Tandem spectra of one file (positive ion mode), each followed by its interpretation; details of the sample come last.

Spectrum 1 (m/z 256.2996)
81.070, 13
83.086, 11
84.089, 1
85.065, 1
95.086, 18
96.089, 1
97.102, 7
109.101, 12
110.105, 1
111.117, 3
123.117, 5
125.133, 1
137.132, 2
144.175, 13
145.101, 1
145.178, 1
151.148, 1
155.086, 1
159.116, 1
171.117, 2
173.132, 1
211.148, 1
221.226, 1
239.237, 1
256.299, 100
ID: Composition C17H38N+; not identified further. Elutes at 5.1 min.

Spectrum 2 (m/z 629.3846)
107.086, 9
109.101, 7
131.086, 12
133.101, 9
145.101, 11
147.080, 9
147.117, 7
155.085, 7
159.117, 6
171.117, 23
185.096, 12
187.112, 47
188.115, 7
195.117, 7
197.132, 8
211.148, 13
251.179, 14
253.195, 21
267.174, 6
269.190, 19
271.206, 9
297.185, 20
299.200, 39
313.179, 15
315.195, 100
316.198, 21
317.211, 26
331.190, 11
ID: Best ion formula, uncertain: C40H53O6+. Estimated probability 0.81. Elutes at 5.1 min.
Peak formulas, by exact mass: 107.086: C8H11+ | 109.101: C8H13+ | 131.086: C10H11+ | 145.101: C11H13+ | 147.080: C10H11O+ | 147.117: C11H15+ | 155.085: C12H11+ | 159.117: C12H15+ | 171.117: C13H15+ | 185.096: C13H13O+ | 187.112: C13H15O+ | 195.117: C15H15+ | 197.132: C15H17+ | 211.148: C16H19+ | 251.179: C19H23+ | 253.195: C19H25+ | 267.174: C19H23O+ | 269.190: C19H25O+ | 271.206: C19H27O+ | 297.185: C20H25O2+ | 299.200: C20H27O2+ | 313.179: C20H25O3+ | 315.195: C20H27O3+ | 317.211: C20H29O3+ | 331.190: C20H27O4+

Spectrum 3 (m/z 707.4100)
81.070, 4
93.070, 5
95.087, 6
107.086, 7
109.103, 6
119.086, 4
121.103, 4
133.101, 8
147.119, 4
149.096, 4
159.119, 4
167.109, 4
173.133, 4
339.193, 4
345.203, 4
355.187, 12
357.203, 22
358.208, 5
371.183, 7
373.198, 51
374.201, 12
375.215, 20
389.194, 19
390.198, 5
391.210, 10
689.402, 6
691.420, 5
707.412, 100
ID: Ion C40H60NaO9+, likely [M+Na]+ of C40H60O9; structure open. Estimated probability 0.75. Elutes at 5.1 min.
Peak formulas, by exact mass: 81.070: C6H9+ | 93.070: C7H9+ | 107.086: C8H11+ | 119.086: C9H11+ | 149.096: C10H13O+ | 173.133: C13H17+ | 339.193: C20H28NaO3+ | 345.203: C19H30NaO4+ | 355.187: C20H28NaO4+ | 357.203: C20H30NaO4+ | 371.183: C20H28NaO5+ | 373.198: C20H30NaO5+ | 375.215: C20H32NaO5+ | 389.194: C20H30NaO6+ | 391.210: C20H32NaO6+ | 689.402: C40H58NaO8+ (loss of H2O) | 707.412: precursor

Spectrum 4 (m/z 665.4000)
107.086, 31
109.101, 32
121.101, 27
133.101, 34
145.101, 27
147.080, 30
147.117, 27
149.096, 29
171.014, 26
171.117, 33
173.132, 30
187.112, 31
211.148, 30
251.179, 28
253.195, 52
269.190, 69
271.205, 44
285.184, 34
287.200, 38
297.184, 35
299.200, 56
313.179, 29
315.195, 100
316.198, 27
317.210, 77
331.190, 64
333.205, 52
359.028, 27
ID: The ion at 333.205 would be the monomer if this is a proton-bound dimer. Low-mass fragments fit 173.132 C13H17+, 171.117 C13H15+, 147.117 C11H15+, 145.101 C11H13+, 109.101 C8H13+, 107.086 C8H11+. Formula candidates: C35H57N2O10+ (100% of fragment height); C33H62O11P+ (100% of fragment height). Elutes at 5.2 min.

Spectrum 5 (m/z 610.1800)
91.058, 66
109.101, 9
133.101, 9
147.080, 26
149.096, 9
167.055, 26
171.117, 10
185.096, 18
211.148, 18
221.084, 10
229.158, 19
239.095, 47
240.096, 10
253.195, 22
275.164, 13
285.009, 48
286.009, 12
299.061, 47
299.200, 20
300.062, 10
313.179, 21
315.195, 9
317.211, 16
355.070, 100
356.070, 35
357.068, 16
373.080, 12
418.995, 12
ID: Reads as siloxane background ion. A better scan would help confirm this. Estimated probability 0.88. Elutes at 5.2 min.

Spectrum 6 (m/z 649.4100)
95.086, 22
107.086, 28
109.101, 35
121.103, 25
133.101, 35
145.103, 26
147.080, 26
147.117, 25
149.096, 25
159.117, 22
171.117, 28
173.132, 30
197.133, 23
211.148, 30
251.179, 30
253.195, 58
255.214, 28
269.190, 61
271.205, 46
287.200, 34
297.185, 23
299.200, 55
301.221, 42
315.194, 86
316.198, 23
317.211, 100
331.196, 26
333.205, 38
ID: Low-mass fragments fit 173.132 C13H17+, 171.117 C13H15+, 159.117 C12H15+, 147.117 C11H15+, 109.101 C8H13+, 107.086 C8H11+, 95.086 C7H11+. Elutes at 5.2 min.

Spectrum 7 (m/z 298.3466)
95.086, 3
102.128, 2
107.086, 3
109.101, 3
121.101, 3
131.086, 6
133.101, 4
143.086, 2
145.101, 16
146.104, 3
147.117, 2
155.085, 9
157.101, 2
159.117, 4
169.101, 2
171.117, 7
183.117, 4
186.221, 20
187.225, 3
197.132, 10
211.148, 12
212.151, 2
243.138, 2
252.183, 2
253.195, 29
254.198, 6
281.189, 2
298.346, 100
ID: Composition C20H44N+; not identified further. Elutes at 5.2 min.

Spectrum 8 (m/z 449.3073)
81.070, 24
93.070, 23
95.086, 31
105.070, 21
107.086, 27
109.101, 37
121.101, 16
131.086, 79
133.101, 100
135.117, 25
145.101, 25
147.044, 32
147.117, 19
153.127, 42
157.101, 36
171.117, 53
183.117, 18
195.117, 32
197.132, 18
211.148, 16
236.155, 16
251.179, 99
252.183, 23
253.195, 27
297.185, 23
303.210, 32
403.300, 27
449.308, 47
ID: Best ion formula, uncertain: C30H41O3+. A better scan would help confirm this. Estimated probability 0.75. Elutes at 5.2 min.
Peak formulas, by exact mass: 81.070: C6H9+ | 93.070: C7H9+ | 95.086: C7H11+ | 105.070: C8H9+ | 107.086: C8H11+ | 109.101: C8H13+ | 131.086: C10H11+ | 135.117: C10H15+ | 145.101: C11H13+ | 147.044: C9H7O2+ | 147.117: C11H15+ | 153.127: C10H17O+ | 157.101: C12H13+ | 171.117: C13H15+ | 183.117: C14H15+ | 195.117: C15H15+ | 197.132: C15H17+ | 211.148: C16H19+ | 236.155: C18H20+• | 251.179: C19H23+ | 253.195: C19H25+ | 297.185: C20H25O2+ | 303.210: C23H27+ | 403.300: C29H39O+ (loss of CH2O2) | 449.308: precursor

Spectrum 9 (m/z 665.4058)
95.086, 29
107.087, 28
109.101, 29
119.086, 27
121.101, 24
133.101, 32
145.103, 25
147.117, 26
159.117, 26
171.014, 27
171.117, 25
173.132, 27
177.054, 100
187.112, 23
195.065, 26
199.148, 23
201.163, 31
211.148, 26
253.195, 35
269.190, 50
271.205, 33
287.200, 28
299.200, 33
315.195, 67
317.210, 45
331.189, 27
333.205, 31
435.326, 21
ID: Best ion formula, uncertain: C40H57O8+. A better scan would help confirm this. Estimated probability 0.77. Elutes at 5.2 min.
Peak formulas, by exact mass: 95.086: C7H11+ | 109.101: C8H13+ | 119.086: C9H11+ | 147.117: C11H15+ | 159.117: C12H15+ | 171.014: C3H7O8+ | 171.117: C13H15+ | 173.132: C13H17+ | 177.054: C10H9O3+ | 187.112: C13H15O+ | 195.065: C10H11O4+ | 199.148: C15H19+ | 201.163: C15H21+ | 211.148: C16H19+ | 253.195: C19H25+ | 269.190: C19H25O+ | 271.205: C19H27O+ | 287.200: C19H27O2+ | 299.200: C20H27O2+ | 315.195: C20H27O3+ | 317.210: C20H29O3+ | 331.189: C20H27O4+ | 333.205: C20H29O4+ | 435.326: C30H43O2+

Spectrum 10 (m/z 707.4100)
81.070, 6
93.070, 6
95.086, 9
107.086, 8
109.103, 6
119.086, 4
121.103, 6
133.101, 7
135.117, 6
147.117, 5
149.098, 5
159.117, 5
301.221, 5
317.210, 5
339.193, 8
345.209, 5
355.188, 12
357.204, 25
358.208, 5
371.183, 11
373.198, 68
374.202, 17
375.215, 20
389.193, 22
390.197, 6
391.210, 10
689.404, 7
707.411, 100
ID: Ion C40H60NaO9+, likely [M+Na]+ of C40H60O9; structure open. Estimated probability 0.75. Elutes at 5.2 min.
Peak formulas, by exact mass: 81.070: C6H9+ | 93.070: C7H9+ | 95.086: C7H11+ | 107.086: C8H11+ | 119.086: C9H11+ | 135.117: C10H15+ | 147.117: C11H15+ | 159.117: C12H15+ | 339.193: C20H28NaO3+ | 355.188: C20H28NaO4+ | 357.204: C20H30NaO4+ | 371.183: C20H28NaO5+ | 373.198: C20H30NaO5+ | 389.193: C20H30NaO6+ | 689.404: C40H58NaO8+ (loss of H2O) | 707.411: precursor

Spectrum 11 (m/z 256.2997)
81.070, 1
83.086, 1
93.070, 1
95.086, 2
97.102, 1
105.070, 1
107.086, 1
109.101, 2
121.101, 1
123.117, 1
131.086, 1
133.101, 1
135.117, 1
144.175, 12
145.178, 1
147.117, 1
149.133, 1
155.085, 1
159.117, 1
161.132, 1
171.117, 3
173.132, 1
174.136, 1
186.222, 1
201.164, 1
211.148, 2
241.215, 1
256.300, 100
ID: Composition C17H38N+; not identified further. Elutes at 5.3 min.

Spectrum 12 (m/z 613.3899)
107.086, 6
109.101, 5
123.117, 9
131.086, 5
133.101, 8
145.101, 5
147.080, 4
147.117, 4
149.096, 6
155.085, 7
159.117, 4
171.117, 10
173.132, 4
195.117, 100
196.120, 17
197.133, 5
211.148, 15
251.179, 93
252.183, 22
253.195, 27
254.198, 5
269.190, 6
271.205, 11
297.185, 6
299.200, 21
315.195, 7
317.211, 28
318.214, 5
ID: Low-mass fragments fit 171.117 C13H15+, 155.085 C12H11+, 123.117 C9H15+, 109.101 C8H13+, 107.086 C8H11+. Formula candidates: C28H57N2O12+ (100% of fragment height). Elutes at 5.3 min.

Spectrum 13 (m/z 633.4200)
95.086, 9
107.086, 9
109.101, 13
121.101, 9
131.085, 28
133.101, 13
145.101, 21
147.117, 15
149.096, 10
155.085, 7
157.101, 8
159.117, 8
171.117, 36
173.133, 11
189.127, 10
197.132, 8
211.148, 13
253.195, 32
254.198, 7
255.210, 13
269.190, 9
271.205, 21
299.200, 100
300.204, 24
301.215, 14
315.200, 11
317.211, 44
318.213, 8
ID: Low-mass fragments fit 173.133 C13H17+, 171.117 C13H15+, 159.117 C12H15+, 157.101 C12H13+, 155.085 C12H11+, 147.117 C11H15+, 145.101 C11H13+, 131.085 C10H11+, 109.101 C8H13+, 107.086 C8H11+, 95.086 C7H11+. Elutes at 5.3 min.

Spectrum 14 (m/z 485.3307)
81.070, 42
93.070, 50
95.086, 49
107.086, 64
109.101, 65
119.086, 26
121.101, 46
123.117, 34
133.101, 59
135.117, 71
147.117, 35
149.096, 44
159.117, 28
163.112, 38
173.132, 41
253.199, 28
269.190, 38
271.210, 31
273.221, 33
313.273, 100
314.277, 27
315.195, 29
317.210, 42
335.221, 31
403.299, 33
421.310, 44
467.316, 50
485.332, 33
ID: Low-mass fragments fit 173.132 C13H17+, 159.117 C12H15+, 147.117 C11H15+, 135.117 C10H15+, 123.117 C9H15+, 119.086 C9H11+, 109.101 C8H13+, 107.086 C8H11+, 95.086 C7H11+, 93.070 C7H9+, 81.070 C6H9+. Elutes at 5.3 min.

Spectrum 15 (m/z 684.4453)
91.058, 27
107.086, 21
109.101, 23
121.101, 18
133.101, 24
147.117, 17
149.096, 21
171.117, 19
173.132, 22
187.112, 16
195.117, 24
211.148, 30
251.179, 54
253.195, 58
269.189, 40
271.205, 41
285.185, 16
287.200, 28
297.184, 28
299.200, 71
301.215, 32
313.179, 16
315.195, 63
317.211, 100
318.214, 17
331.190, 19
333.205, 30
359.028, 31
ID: Low-mass fragments fit 173.132 C13H17+, 171.117 C13H15+, 147.117 C11H15+, 109.101 C8H13+, 107.086 C8H11+. Formula candidates: C40H62NO8+ (91% of fragment height). Elutes at 5.3 min.

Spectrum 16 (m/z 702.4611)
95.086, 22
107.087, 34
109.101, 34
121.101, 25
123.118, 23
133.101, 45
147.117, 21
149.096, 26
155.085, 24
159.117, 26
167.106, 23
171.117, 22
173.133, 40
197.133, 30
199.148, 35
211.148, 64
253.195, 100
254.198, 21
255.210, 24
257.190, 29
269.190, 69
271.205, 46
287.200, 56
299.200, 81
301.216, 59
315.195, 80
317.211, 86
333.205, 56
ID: Best ion formula, uncertain: C40H64NO9+. Estimated probability 0.56. Elutes at 5.3 min.
Peak formulas, by exact mass: 95.086: C7H11+ | 109.101: C8H13+ | 147.117: C11H15+ | 149.096: C10H13O+ | 155.085: C12H11+ | 159.117: C12H15+ | 167.106: C10H15O2+ | 171.117: C13H15+ | 173.133: C13H17+ | 197.133: C15H17+ | 199.148: C15H19+ | 211.148: C16H19+ | 253.195: C19H25+ | 255.210: C19H27+ | 257.190: C18H25O+ | 269.190: C19H25O+ | 271.205: C19H27O+ | 287.200: C19H27O2+ | 299.200: C20H27O2+ | 301.216: C20H29O2+ | 315.195: C20H27O3+ | 317.211: C20H29O3+ | 333.205: C20H29O4+

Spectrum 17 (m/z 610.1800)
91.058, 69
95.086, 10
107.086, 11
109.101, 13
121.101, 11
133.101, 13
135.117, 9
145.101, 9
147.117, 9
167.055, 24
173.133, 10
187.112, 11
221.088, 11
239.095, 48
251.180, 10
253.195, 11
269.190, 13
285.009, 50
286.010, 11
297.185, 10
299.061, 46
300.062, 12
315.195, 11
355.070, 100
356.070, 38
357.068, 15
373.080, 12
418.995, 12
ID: Reads as siloxane background ion. A better scan would help confirm this. Estimated probability 0.90. Elutes at 5.3 min.

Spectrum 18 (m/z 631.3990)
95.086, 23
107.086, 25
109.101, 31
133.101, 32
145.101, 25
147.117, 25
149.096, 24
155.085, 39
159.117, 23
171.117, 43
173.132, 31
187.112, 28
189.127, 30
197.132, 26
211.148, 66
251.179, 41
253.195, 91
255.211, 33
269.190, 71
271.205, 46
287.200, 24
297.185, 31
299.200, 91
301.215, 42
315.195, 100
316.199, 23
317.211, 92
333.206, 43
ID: Formula candidates: C40H55O6+ (100% of fragment height). The first would be C40H54O6 as [M+H]+. Under C40H55O6+: assigned ions: 333.206 C20H29O4+, 317.211 C20H29O3+, 315.195 C20H27O3+, 301.215 C20H29O2+, 299.200 C20H27O2+, 297.185 C20H25O2+, 287.200 C19H27O2+, 271.205 C19H27O+, 269.190 C19H25O+, 255.211 C19H27+, 253.195 C19H25+, 251.179 C19H23+, 211.148 C16H19+, 197.132 C15H17+, 189.127 C13H17O+, 187.112 C13H15O+, 173.132 C13H17+, 171.117 C13H15+, 159.117 C12H15+, 155.085 C12H11+, 149.096 C10H13O+, 147.117 C11H15+, 145.101 C11H13+, 109.101 C8H13+, 107.086 C8H11+, 95.086 C7H11+. Elutes at 5.3 min.

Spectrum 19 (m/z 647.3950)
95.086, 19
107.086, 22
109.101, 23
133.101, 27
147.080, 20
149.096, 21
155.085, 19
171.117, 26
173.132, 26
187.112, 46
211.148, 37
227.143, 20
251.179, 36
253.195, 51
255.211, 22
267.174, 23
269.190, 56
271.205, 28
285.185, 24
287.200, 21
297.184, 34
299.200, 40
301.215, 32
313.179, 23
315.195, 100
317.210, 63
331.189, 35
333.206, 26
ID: Formula candidates: C40H55O7+ (100% of fragment height). The first would be C40H54O7 as [M+H]+. Under C40H55O7+: main product ions: 333.206 C20H29O4+, 331.189 C20H27O4+, 317.210 C20H29O3+, 315.195 C20H27O3+, 313.179 C20H25O3+, 301.215 C20H29O2+, 299.200 C20H27O2+, 297.184 C20H25O2+, 287.200 C19H27O2+, 285.185 C19H25O2+, 271.205 C19H27O+, 269.190 C19H25O+, 267.174 C19H23O+, 255.211 C19H27+, 253.195 C19H25+, 251.179 C19H23+, 227.143 C16H19O+, 211.148 C16H19+, 187.112 C13H15O+, 173.132 C13H17+, 171.117 C13H15+, 155.085 C12H11+, 149.096 C10H13O+, 147.080 C10H11O+, 109.101 C8H13+, 107.086 C8H11+, 95.086 C7H11+. Elutes at 5.3 min.

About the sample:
Species named by the depositors: Homo sapiens
Mass spectrometer: Q Exactive
Preparation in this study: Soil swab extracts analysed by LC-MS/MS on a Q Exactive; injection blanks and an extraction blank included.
Treatment: corpse decomposition
Setting: pine forest
Time: 0 days since placement
Health: pre rupture
Material: soil beneath corpse left hip
Dataset: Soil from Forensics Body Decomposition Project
